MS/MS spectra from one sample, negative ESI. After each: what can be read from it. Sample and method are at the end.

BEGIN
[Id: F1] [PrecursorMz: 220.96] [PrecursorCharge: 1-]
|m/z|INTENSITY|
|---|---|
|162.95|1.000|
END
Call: Composition C8H5Cl2O3-; not identified further. The selected precursor is its M+2 isotope peak. Retention 4.6 min. CE 35.

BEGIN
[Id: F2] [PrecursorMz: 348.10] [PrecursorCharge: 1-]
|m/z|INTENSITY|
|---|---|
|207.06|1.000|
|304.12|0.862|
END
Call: [M-H]- of C16H19N3O4S; probably Ampicillin, CC1(C)SC2C(NC(=O)C(N)c3ccccc3)C(=O)N2C1C(=O)O or a near isomer. A better scan would help confirm this. Confidence 0.75. Retention 4.6 min. CE 35.
Possible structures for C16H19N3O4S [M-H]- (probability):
Ampicillin, CC1(C)SC2C(NC(=O)C(N)c3ccccc3)C(=O)N2C1C(=O)O (0.16)
other (0.84)

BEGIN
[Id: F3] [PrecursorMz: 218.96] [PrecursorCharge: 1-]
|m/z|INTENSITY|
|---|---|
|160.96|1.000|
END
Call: Composition C8H5Cl2O3-; not identified further. Retention 4.6 min. CE 35.

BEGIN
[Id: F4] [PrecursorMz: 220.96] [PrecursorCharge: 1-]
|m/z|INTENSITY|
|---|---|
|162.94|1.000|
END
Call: Composition C8H5Cl2O3-; not identified further. The selected precursor is its M+2 isotope peak. Retention 4.6 min. CE 35.

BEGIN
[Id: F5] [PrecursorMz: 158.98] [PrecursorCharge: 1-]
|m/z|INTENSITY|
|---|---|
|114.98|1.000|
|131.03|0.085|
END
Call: Likely inorganic or metal-containing ion. A better scan would help confirm this. Confidence 0.78. Retention 4.6 min. CE 35.

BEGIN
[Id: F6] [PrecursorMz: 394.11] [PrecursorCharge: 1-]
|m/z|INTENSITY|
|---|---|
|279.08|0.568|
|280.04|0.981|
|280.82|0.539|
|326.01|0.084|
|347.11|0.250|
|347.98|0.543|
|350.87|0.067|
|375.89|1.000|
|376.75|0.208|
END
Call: Ion formula probably C17H20N3O6S-. This ion alone may not settle the call. Retention 4.7 min. CE 35.

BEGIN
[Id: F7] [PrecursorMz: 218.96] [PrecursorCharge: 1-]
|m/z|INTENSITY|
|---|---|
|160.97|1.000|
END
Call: Composition C8H5Cl2O3-; not identified further. A better scan would help confirm this. Retention 4.7 min. CE 35.

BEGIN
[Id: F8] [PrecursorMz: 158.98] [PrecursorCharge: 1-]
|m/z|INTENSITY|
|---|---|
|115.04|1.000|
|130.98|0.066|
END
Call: Likely inorganic or metal-containing ion. A better scan would help confirm this. Confidence 0.78. Retention 4.7 min. CE 35.

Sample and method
Listed for the study as a whole: Jatropha curcas, blank sample
MS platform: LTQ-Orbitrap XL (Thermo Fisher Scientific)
Sample metadata: organism: Jatropha curcas; isolate: KDRI2022_SE15_JC0001; tissue: fruit
Study: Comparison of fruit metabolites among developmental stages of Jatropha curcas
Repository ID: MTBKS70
